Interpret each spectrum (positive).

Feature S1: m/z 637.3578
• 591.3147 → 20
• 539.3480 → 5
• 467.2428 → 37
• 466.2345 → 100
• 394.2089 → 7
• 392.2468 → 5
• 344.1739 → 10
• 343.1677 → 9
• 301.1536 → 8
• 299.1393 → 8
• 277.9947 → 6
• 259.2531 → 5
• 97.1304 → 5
Best ion formula, uncertain: C35H49N4O7+. (p = 0.69). Eluted at 3.9 min.
Peak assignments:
m/z 299.1393 C17H19N2O3+
m/z 301.1536 C17H21N2O3+
m/z 344.1739 C19H24N2O4+•
m/z 466.2345 C26H32N3O5+
m/z 467.2428 C28H35O6+
m/z 539.3480 C32H47N2O5+ (loss of C3H2N2O2)

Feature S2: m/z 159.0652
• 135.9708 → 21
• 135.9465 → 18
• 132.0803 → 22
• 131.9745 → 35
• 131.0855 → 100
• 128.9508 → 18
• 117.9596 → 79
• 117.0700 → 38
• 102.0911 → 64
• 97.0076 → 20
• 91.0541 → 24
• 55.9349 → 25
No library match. Formula: undetermined. By mass alone: 91.0541 C7H7+. Eluted at 4.0 min.

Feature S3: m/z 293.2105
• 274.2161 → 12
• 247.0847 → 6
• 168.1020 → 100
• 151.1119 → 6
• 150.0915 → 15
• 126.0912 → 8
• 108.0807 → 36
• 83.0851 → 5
The ion is C18H29O3+. A better scan would help confirm this. Much of the strong signal is not assigned to this ion. Eluted at 4.0 min.

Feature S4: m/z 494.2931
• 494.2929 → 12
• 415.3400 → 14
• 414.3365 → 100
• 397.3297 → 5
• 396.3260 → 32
Likely formula C27H43NO5S ([M+H]+, ion C27H44NO5S+). (p = 0.81). Eluted at 4.0 min.
Peak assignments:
m/z 396.3260 C27H42NO+ (loss of H2O4S)
m/z 414.3365 C27H44NO2+ (loss of SO3)
m/z 494.2929 C27H44NO5S+ (precursor)

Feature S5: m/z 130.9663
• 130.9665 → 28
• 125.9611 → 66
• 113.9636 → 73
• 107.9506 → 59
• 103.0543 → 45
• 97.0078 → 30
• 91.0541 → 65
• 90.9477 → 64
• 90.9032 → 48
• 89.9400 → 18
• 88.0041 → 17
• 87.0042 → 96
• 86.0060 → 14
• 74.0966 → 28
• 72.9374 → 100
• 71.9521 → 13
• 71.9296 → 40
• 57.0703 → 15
Reads as inorganic or metal-containing ion. (p = 0.80). Eluted at 4.0 min.

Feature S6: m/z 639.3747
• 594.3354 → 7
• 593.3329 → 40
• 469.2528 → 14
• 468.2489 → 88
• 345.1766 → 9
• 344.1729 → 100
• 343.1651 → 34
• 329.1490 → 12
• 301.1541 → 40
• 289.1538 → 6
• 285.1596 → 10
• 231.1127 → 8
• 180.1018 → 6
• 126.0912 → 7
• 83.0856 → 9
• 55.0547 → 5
Best ion formula, uncertain: C35H51N4O7+. (p = 0.77). Eluted at 4.0 min.
Peak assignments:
m/z 55.0547 C4H7+
m/z 83.0856 C6H11+
m/z 126.0912 C7H12NO+
m/z 180.1018 C10H14NO2+
m/z 231.1127 C13H15N2O2+
m/z 285.1596 C17H21N2O2+
m/z 289.1538 C16H21N2O3+
m/z 301.1541 C17H21N2O3+
m/z 329.1490 C18H21N2O4+
m/z 343.1651 C19H23N2O4+
m/z 344.1729 C19H24N2O4+•
m/z 468.2489 C26H34N3O5+
m/z 593.3329 C33H45N4O6+ (loss of C2H6O)

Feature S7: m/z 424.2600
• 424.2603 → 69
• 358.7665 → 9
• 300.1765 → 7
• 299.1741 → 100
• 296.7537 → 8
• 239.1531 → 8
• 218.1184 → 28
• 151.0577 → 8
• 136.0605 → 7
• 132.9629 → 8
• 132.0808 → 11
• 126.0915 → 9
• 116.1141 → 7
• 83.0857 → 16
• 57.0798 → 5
Best ion formula, uncertain: C25H34N3O3+. Eluted at 4.0 min.

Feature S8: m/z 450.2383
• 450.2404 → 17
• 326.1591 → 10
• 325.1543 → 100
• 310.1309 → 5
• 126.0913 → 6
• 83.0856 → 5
Best ion formula, uncertain: C26H32N3O4+. (p = 0.57). Eluted at 4.0 min.
Peak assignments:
m/z 83.0856 C6H11+
m/z 126.0913 C7H12NO+
m/z 325.1543 C19H21N2O3+
m/z 450.2404 C26H32N3O4+ (precursor)

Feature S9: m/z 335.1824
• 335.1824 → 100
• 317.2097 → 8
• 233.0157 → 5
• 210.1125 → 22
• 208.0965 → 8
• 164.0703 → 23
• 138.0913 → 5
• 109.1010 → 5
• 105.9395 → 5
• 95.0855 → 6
Best ion formula, uncertain: C17H28NaO5+. Another ion of the same compound would help confirm this. Eluted at 4.0 min.

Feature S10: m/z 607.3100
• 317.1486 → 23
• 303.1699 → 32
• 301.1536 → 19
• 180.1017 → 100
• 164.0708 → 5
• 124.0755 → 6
Likely formula C33H42N4O7 ([M+H]+, ion C33H43N4O7+). (p = 0.87). Eluted at 4.1 min.
Peak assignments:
m/z 124.0755 C7H10NO+
m/z 164.0708 C9H10NO2+
m/z 180.1017 C10H14NO2+
m/z 301.1536 C17H21N2O3+
m/z 303.1699 C17H23N2O3+
m/z 317.1486 C17H21N2O4+

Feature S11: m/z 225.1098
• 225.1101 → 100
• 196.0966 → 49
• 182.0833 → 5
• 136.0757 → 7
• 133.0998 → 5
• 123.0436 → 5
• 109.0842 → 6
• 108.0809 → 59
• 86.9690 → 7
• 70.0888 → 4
Best ion formula, uncertain: C10H18NaO4+. Another ion of the same compound would help confirm this. Eluted at 4.1 min.

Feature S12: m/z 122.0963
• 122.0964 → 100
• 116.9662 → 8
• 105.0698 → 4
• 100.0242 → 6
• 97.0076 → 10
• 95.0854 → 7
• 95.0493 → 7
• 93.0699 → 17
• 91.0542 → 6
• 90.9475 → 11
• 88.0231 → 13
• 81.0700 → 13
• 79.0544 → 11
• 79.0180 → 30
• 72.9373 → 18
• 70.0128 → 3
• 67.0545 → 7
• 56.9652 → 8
The ion is C8H12N+. Eluted at 4.1 min.

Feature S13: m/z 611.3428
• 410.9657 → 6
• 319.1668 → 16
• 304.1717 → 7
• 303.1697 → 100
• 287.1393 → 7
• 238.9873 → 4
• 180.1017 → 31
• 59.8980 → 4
Likely formula C33H46N4O7 ([M+H]+, ion C33H47N4O7+). A better scan would help confirm this. (p = 0.82). Eluted at 4.1 min.
Peak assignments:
m/z 180.1017 C10H14NO2+
m/z 287.1393 C16H19N2O3+
m/z 303.1697 C17H23N2O3+
m/z 319.1668 C20H21N3O+•

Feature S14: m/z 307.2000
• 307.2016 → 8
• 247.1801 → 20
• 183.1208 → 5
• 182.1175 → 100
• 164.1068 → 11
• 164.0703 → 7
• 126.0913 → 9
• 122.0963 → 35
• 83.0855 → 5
Best ion formula, uncertain: C17H27N2O3+. (p = 0.51). Eluted at 4.1 min.
Peak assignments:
m/z 83.0855 C6H11+
m/z 122.0963 C8H12N+
m/z 126.0913 C7H12NO+
m/z 164.0703 C9H10NO2+
m/z 164.1068 C10H14NO+
m/z 182.1175 C10H16NO2+
m/z 247.1801 C15H23N2O+ (loss of C2H4O2)
m/z 307.2016 C17H27N2O3+ (precursor)

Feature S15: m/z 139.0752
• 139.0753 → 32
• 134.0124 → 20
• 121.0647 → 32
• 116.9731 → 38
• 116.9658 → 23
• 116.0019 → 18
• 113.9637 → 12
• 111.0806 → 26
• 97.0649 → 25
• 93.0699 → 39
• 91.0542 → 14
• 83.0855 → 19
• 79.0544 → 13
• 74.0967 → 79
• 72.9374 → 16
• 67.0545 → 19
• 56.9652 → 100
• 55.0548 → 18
The ion is C8H11O2+. Much of the strong signal is not assigned to this ion. Eluted at 4.1 min.

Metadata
Organism: Homo sapiens
Acquired on: Q Exactive
Preparation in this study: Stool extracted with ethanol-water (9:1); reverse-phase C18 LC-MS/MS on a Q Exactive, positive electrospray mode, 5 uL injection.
Sample metadata: method: C18 reverse phase, positive mode, Q Exactive; material: stool; treatment: baseline (normal sleep); time: visit 1; extract: ethanol-water (9:1)
Dataset: ONR Primary - Stool
Tags: metabolomics, GNPS, Humans, Sleep
